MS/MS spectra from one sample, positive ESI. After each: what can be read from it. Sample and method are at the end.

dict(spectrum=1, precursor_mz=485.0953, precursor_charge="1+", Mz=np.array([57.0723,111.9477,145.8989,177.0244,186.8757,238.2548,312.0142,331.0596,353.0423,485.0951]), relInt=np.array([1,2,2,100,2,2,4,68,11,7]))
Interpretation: Tentative formulas, best first: C24H18N2NaO8+ (78% of fragment height). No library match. Retention time: 109 s.

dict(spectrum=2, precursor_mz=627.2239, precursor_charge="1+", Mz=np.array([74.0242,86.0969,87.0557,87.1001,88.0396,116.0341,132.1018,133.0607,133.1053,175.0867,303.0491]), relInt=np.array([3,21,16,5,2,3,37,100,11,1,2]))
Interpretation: Tentative formulas, best first: C24H39N2O17+ (82% of fragment height). Assuming C24H39N2O17+: peaks explained: 133.0607 C4H9N2O3+, 132.1018 C6H14NO2+, 87.0557 C3H7N2O+, 86.0969 C5H12N+. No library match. Retention time: 116 s.

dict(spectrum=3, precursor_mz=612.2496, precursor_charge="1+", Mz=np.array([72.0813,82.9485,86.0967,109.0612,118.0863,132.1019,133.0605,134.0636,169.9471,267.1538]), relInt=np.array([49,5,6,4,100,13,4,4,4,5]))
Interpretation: Fragments with one fitting formula: 132.1019 C6H14NO2+, 118.0863 C5H12NO2+, 86.0967 C5H12N+, 72.0813 C4H10N+. No formula scored well. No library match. Retention time: 116 s.

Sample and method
Organism: Thunbergia battiscombei
Instrument: Orbitrap Fusion
Setting: botanical garden, adult live plants
Material: stem
Data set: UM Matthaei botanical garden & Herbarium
Keywords: Plant peptides
Accession: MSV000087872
